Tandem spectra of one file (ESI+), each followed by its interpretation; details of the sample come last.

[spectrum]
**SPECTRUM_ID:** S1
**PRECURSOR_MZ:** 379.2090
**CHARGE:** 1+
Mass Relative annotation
379.211 1.000 precursor
209.117 0.234 C12H17O3+
263.126 0.115 C13H20NaO4+
183.138 0.065 C11H19O2+
321.168 0.059 C16H26NaO5+ (loss of C3H6O)
125.060 0.052 C7H9O2+
123.080 0.042 C8H11O+
127.112 0.038 C8H15O+
71.049 0.036 C4H7O+
155.106 0.034 C9H15O2+
361.200 0.033 C19H30NaO5+ (loss of H2O)
107.085 0.032 C8H11+
109.065 0.031 C7H9O+
95.049 0.030 C6H7O+
93.070 0.030 C7H9+
279.157 0.030 C14H24NaO4+
191.106 0.029 C12H15O2+
137.096 0.028 C9H13O+
147.117 0.027 C11H15+
249.147 0.027 C13H22NaO3+
149.096 0.027 C10H13O+
119.086 0.027 C9H11+
361.239 0.027
133.101 0.026 C10H13+
85.065 0.026 C5H9O+
125.096 0.025 C8H13O+
319.152 0.024 C16H24NaO5+ (loss of C3H8O)
99.080 0.024 C6H11O+
Call: Ion formula probably C19H32NaO6+. Another ion of the same compound would help confirm this. Confidence 0.67. Eluted at 3.3 min.

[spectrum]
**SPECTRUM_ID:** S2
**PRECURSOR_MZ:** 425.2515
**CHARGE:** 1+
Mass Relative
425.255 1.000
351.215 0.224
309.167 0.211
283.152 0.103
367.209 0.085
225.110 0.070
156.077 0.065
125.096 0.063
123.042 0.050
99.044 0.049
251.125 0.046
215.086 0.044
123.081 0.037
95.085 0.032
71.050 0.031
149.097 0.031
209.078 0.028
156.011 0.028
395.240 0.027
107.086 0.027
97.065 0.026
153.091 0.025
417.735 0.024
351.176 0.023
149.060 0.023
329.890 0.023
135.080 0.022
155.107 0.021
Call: Tentative formulas, best first: C21H38NaO7+ 0.09. Fragments with one fitting formula: 156.077 C6H10N3O2+, 155.107 C9H15O2+, 149.097 C10H13O+, 135.080 C9H11O+, 125.096 C8H13O+, 123.081 C8H11O+, 107.086 C8H11+, 99.044 C5H7O2+, 97.065 C6H9O+, 95.085 C7H11+, 71.050 C4H7O+. Eluted at 3.3 min.

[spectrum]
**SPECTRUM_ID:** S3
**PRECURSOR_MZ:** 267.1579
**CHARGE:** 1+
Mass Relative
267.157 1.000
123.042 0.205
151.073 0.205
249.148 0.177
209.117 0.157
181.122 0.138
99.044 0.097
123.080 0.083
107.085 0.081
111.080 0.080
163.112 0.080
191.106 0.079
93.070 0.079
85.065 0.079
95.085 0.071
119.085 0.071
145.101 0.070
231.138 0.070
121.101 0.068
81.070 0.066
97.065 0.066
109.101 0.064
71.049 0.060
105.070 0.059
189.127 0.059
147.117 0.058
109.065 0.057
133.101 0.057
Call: Losses from the precursor: H2O to 249.148, 2 H2O to 231.138, C6H10O4 to 121.101. Fragments with one fitting formula: 163.112 C11H15O+, 147.117 C11H15+, 145.101 C11H13+, 133.101 C10H13+, 121.101 C9H13+, 119.085 C9H11+, 111.080 C7H11O+, 109.101 C8H13+, 109.065 C7H9O+, 107.085 C8H11+, 105.070 C8H9+, 99.044 C5H7O2+, 97.065 C6H9O+, 95.085 C7H11+, 93.070 C7H9+, 85.065 C5H9O+, 81.070 C6H9+, 71.049 C4H7O+. Eluted at 3.3 min.

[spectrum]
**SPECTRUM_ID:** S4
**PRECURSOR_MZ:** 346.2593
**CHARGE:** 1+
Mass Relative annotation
60.045 1.000
346.259 0.175 precursor
160.133 0.123 C8H18NO2+
173.117 0.118 C9H17O3+
211.133 0.112
142.123 0.092
196.133 0.072
232.154 0.053 C11H22NO4+
99.080 0.045 C6H11O+
214.143 0.040 C11H20NO3+
139.112 0.038
155.107 0.038
Call: Ion formula probably C18H36NO5+. A better scan would help confirm this. Confidence 0.60. Eluted at 3.3 min.

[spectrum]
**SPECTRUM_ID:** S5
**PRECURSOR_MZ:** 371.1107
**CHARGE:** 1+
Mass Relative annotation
371.110 1.000 precursor
233.078 0.183 C11H14NaO4+
167.070 0.128 C9H11O3+
229.101 0.093
339.120 0.063
95.086 0.038 C7H11+
222.062 0.033
145.100 0.033 C11H13+
214.066 0.032
73.931 0.032
107.085 0.032 C8H11+
107.049 0.031 C7H7O+
81.070 0.031 C6H9+
89.060 0.028 C4H9O2+
Call: Ion formula probably C18H20NaO7+. A better scan would help confirm this. Confidence 0.75. Eluted at 3.3 min.

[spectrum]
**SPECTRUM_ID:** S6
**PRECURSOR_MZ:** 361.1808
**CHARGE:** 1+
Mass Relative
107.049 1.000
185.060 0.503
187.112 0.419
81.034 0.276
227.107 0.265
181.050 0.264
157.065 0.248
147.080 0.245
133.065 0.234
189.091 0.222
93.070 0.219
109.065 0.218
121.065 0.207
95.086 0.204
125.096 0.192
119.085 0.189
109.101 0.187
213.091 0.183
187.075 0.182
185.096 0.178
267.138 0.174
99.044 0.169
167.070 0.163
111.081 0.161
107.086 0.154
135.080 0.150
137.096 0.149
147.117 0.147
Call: Tentative formulas, best first: C24H25O3+ 0.20. Fragments with one fitting formula: 147.117 C11H15+, 137.096 C9H13O+, 125.096 C8H13O+, 121.065 C8H9O+, 119.085 C9H11+, 111.081 C7H11O+, 109.101 C8H13+, 109.065 C7H9O+, 107.086 C8H11+, 107.049 C7H7O+, 99.044 C5H7O2+, 95.086 C7H11+, 93.070 C7H9+, 81.034 C5H5O+. Eluted at 3.4 min.

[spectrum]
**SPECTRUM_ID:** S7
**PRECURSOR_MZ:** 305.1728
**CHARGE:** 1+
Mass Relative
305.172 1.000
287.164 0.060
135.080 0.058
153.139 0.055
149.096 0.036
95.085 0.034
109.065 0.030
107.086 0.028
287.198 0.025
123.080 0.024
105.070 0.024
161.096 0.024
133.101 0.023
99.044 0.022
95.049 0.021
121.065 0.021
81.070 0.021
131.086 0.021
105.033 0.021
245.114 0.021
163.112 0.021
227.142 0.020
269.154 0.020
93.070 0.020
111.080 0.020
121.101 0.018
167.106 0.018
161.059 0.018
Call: Fragments with one fitting formula: 163.112 C11H15O+, 153.139 C9H17N2+, 149.096 C10H13O+, 135.080 C9H11O+, 133.101 C10H13+, 123.080 C8H11O+, 121.101 C9H13+, 121.065 C8H9O+, 111.080 C7H11O+, 109.065 C7H9O+, 107.086 C8H11+, 105.070 C8H9+, 99.044 C5H7O2+, 95.085 C7H11+, 95.049 C6H7O+, 93.070 C7H9+, 81.070 C6H9+. Eluted at 3.4 min.

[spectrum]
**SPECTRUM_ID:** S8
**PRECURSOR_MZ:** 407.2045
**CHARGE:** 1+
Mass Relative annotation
407.204 1.000 precursor
251.126 0.157 C12H20NaO4+
107.049 0.079 C7H7O+
389.193 0.072 C20H30NaO6+ (loss of H2O)
99.044 0.037 C5H7O2+
95.049 0.037 C6H7O+
153.091 0.035 C9H13O2+
95.086 0.035 C7H11+
135.081 0.035 C9H11O+
127.112 0.032 C8H15O+
155.107 0.030 C9H15O2+
93.070 0.029 C7H9+
133.066 0.026 C9H9O+
137.060 0.023 C8H9O2+
125.096 0.022 C8H13O+
81.070 0.021 C6H9+
207.100 0.021 C10H16NaO3+
97.065 0.021 C6H9O+
107.085 0.020 C8H11+
121.101 0.020 C9H13+
99.081 0.020 C6H11O+
71.049 0.020 C4H7O+
233.116 0.020 C14H17O3+
149.096 0.019 C10H13O+
347.182 0.018 C18H28NaO5+ (loss of C2H4O2)
127.077 0.017
307.152 0.017 C15H24NaO5+
149.059 0.017 C9H9O2+
Call: Ion formula probably C20H32NaO7+. Confidence 0.80. Eluted at 3.5 min.

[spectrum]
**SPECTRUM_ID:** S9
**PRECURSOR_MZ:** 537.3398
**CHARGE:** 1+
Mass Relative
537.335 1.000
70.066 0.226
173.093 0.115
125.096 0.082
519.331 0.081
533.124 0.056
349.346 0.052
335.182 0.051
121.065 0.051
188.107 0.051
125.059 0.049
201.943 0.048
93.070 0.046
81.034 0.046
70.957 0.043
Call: Losses from the precursor: H2O to 519.331. Fragments with one fitting formula: 125.096 C8H13O+, 121.065 C8H9O+, 93.070 C7H9+, 81.034 C5H5O+, 70.066 C4H8N+. Eluted at 3.5 min.

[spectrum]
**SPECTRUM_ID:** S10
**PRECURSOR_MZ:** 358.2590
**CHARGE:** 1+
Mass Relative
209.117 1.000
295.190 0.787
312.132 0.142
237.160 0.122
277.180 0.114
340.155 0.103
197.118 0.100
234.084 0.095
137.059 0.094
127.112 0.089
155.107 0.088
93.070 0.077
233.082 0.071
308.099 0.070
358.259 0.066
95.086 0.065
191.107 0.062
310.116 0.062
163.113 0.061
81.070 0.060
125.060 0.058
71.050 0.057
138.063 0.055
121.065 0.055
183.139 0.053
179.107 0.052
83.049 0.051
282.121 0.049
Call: Tentative formulas, best first: C19H36NO5+ 0.30. Fragments with one fitting formula: 127.112 C8H15O+, 125.060 C7H9O2+, 121.065 C8H9O+, 95.086 C7H11+, 93.070 C7H9+, 83.049 C5H7O+, 81.070 C6H9+, 71.050 C4H7O+. Eluted at 3.5 min.

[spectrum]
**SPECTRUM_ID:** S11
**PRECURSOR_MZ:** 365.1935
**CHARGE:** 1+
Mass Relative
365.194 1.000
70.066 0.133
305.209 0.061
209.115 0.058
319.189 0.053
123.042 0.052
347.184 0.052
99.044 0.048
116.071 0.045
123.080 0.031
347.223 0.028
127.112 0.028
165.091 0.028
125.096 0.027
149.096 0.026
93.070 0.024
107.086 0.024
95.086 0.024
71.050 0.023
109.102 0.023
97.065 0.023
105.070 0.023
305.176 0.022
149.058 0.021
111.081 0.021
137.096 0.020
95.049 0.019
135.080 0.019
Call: Losses from the precursor: H2O to 347.184, CH2O2 to 319.189. Fragments with one fitting formula: 149.096 C10H13O+, 137.096 C9H13O+, 127.112 C8H15O+, 125.096 C8H13O+, 123.080 C8H11O+, 116.071 C5H10NO2+, 111.081 C7H11O+, 109.102 C8H13+, 107.086 C8H11+, 105.070 C8H9+, 99.044 C5H7O2+, 97.065 C6H9O+, 95.086 C7H11+, 95.049 C6H7O+, 93.070 C7H9+, 71.050 C4H7O+, 70.066 C4H8N+. Eluted at 3.5 min.

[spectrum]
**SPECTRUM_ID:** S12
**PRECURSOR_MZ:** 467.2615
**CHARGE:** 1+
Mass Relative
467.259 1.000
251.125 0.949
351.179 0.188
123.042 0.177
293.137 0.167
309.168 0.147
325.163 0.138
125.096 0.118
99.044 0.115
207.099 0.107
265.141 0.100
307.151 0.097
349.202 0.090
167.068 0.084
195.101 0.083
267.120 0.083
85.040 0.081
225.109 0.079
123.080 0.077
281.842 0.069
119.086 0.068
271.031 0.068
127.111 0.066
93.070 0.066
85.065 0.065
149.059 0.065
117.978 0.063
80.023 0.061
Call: Tentative formulas, best first: C21H35N6O6+ 0.62; C23H40NaO8+ 0.24. If right, neutral C21H34N6O6, [M+H]+. Under C21H35N6O6+: main product ions: 325.163 C13H21N6O4+, 309.168 C13H21N6O3+, 307.151 C13H19N6O3+, 267.120 C10H15N6O3+, 265.141 C11H17N6O2+, 251.125 C10H15N6O2+, 207.099 C8H11N6O+, 195.101 C11H15O3+, 127.111 C8H15O+, 125.096 C8H13O+, 123.080 C8H11O+, 119.086 C9H11+, 117.978 C2NO5+, 99.044 C5H7O2+, 93.070 C7H9+, 85.065 C5H9O+, 85.040 C3H5N2O+. Eluted at 3.6 min.

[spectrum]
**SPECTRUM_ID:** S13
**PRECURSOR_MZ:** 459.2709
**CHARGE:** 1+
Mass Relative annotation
154.123 1.000 C9H16NO+
416.265 0.245 C21H38NO7+ (loss of HNCO)
109.102 0.119 C8H13+
137.096 0.118 C9H13O+
133.065 0.108 C9H9O+
227.128 0.106 C12H19O4+
125.096 0.095 C8H13O+
89.060 0.086 C4H9O2+
67.055 0.076 C5H7+
197.129 0.073 C10H17N2O2+
245.138 0.068 C12H21O5+
97.101 0.067 C7H13+
56.050 0.063 C3H6N+
189.112 0.056 C9H17O4+
441.261 0.056 C22H37N2O7+ (loss of H2O)
228.159 0.052 C12H22NO3+
246.171 0.050 C12H24NO4+
172.133 0.048 C9H18NO2+
398.254 0.045 C21H36NO6+ (loss of CH3NO2)
111.081 0.039
69.070 0.037
95.086 0.037
381.225 0.036
135.080 0.035
91.054 0.033
153.091 0.033
171.102 0.031
83.086 0.030
Call: Likely formula C22H38N2O8 ([M+H]+, ion C22H39N2O8+). Confidence 0.90. Eluted at 3.6 min.

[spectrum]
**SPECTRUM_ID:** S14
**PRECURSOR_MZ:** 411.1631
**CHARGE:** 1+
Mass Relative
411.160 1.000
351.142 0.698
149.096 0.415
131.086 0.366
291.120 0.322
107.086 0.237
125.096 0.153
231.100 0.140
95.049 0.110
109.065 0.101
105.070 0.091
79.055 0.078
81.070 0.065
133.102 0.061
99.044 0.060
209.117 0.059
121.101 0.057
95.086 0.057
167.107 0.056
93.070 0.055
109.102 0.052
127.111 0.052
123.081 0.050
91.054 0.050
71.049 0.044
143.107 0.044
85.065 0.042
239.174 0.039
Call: Tentative formulas, best first: C18H28NaO9+ 0.21. Losses from the precursor: C2H4O2 to 351.142, C6H12O6 to 231.100. Fragments with one fitting formula: 167.107 C10H15O2+, 149.096 C10H13O+, 143.107 C8H15O2+, 133.102 C10H13+, 131.086 C10H11+, 125.096 C8H13O+, 123.081 C8H11O+, 121.101 C9H13+, 109.102 C8H13+, 109.065 C7H9O+, 107.086 C8H11+, 105.070 C8H9+, 99.044 C5H7O2+, 95.086 C7H11+, 95.049 C6H7O+, 93.070 C7H9+, 91.054 C7H7+, 85.065 C5H9O+, 81.070 C6H9+, 79.055 C6H7+, 71.049 C4H7O+. Eluted at 3.6 min.

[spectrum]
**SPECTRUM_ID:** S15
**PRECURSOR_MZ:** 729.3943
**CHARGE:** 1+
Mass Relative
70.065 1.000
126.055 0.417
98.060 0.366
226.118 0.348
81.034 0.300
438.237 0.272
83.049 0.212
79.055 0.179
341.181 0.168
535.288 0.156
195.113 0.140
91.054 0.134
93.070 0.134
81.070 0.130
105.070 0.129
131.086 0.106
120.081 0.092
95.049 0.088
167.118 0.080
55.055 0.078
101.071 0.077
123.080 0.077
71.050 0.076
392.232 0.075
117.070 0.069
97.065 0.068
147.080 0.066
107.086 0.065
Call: Fragments with one fitting formula: 167.118 C9H15N2O+, 131.086 C10H11+, 126.055 C6H8NO2+, 123.080 C8H11O+, 120.081 C8H10N+, 117.070 C9H9+, 107.086 C8H11+, 105.070 C8H9+, 101.071 C4H9N2O+, 98.060 C5H8NO+, 97.065 C6H9O+, 95.049 C6H7O+, 93.070 C7H9+, 91.054 C7H7+, 83.049 C5H7O+, 81.070 C6H9+, 81.034 C5H5O+, 79.055 C6H7+, 71.050 C4H7O+, 70.065 C4H8N+. Eluted at 3.6 min.

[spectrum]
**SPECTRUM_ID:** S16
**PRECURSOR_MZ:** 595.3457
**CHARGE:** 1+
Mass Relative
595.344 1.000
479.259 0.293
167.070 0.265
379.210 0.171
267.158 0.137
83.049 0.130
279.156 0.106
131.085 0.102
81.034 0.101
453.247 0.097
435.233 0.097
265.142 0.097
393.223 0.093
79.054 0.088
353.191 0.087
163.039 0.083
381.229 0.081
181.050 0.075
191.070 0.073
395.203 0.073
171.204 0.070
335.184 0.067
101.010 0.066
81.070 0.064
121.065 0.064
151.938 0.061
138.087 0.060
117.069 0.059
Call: Fragments with one fitting formula: 131.085 C10H11+, 121.065 C8H9O+, 83.049 C5H7O+, 81.070 C6H9+, 81.034 C5H5O+, 79.054 C6H7+. Eluted at 3.6 min.

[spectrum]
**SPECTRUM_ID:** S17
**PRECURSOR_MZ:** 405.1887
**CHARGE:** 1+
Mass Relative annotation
405.188 1.000 precursor
249.110 0.155 C12H18NaO4+
107.086 0.028 C8H11+
291.120 0.028 C14H20NaO5+
149.096 0.026 C10H13O+
149.058 0.023 C7H10NaO2+
109.065 0.023 C7H9O+
197.012 0.023
289.106 0.022 C14H18NaO5+
95.086 0.022 C7H11+
121.101 0.021 C9H13+
289.139 0.019
125.096 0.018 C8H13O+
147.117 0.018 C11H15+
127.076 0.017 C7H11O2+
181.050 0.017 C9H9O4+
95.049 0.017 C6H7O+
163.112 0.017 C11H15O+
119.086 0.017 C9H11+
111.081 0.017 C7H11O+
389.219 0.016
387.219 0.016
121.065 0.016 C8H9O+
221.077 0.015
127.112 0.015 C8H15O+
167.070 0.015 C9H11O3+
254.032 0.015
272.180 0.014
Call: Likely formula C20H30O7 ([M+Na]+, ion C20H30NaO7+). Confidence 0.78. Eluted at 3.6 min.
Structure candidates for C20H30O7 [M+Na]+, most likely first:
- Botcinin I, CCCCC(=O)C=CC(=O)OC1C(C)OC2(C)C(O)C(C)C(=O)OC2C1C 39%
- not listed 61%

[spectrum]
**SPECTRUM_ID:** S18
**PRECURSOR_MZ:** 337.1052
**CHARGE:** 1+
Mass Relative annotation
337.104 1.000 precursor
99.044 0.362 C5H7O2+
149.060 0.216 C9H9O2+
105.034 0.108 C7H5O+
319.190 0.036
107.085 0.034 C8H11+
125.096 0.027 C8H13O+
125.060 0.027 C7H9O2+
95.086 0.027 C7H11+
109.065 0.026 C7H9O+
209.117 0.025
163.112 0.023 C11H15O+
95.049 0.022 C6H7O+
97.065 0.022 C6H9O+
93.070 0.021 C7H9+
105.069 0.020 C8H9+
81.070 0.020 C6H9+
135.081 0.018 C9H11O+
55.018 0.017 C3H3O+
111.081 0.016 C7H11O+
167.107 0.016 C10H15O2+
177.091 0.016 C11H13O2+
301.179 0.015
123.080 0.015 C8H11O+
153.091 0.015 C9H13O2+
193.123 0.014
71.049 0.013
149.096 0.013
Call: Ion formula probably C18H18NaO5+. A better scan would help confirm this. Confidence 0.77. Eluted at 3.7 min.

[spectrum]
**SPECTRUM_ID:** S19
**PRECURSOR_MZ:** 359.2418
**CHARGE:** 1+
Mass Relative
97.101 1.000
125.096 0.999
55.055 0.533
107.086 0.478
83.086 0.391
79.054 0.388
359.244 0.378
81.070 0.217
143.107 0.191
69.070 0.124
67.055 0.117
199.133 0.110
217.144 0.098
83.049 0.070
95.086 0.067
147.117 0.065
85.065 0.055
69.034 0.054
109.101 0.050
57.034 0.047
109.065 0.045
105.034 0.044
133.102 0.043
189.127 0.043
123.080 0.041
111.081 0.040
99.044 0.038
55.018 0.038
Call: Tentative formulas, best first: C19H35O6+ 0.52. If right, neutral C19H34O6, [M+H]+. Under C19H35O6+: fragments: 217.144 C11H21O4+, 199.133 C11H19O3+, 189.127 C13H17O+, 147.117 C11H15+, 143.107 C8H15O2+, 133.102 C10H13+, 125.096 C8H13O+, 123.080 C8H11O+, 111.081 C7H11O+, 109.101 C8H13+, 109.065 C7H9O+, 107.086 C8H11+, 105.034 C7H5O+, 97.101 C7H13+, 95.086 C7H11+, 85.065 C5H9O+, 83.086 C6H11+, 83.049 C5H7O+, 81.070 C6H9+, 79.054 C6H7+, 69.070 C5H9+, 69.034 C4H5O+, 67.055 C5H7+, 57.034 C3H5O+, 55.055 C4H7+. Eluted at 3.7 min.

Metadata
Species: Homo sapiens
Acquired on: Q Exactive
Study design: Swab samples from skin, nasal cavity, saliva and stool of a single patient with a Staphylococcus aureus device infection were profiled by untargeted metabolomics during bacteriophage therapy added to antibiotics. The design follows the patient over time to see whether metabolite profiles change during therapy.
Sample metadata: clinical group: Staphylococcus aureus device infection; extract: methanol-water (4:1); method: C18 reverse phase, positive ESI, Q Exactive; material: saliva swab; treatment: bacteriophage therapy with antibiotics; time: day 16
Study: Bacteriophage
MassIVE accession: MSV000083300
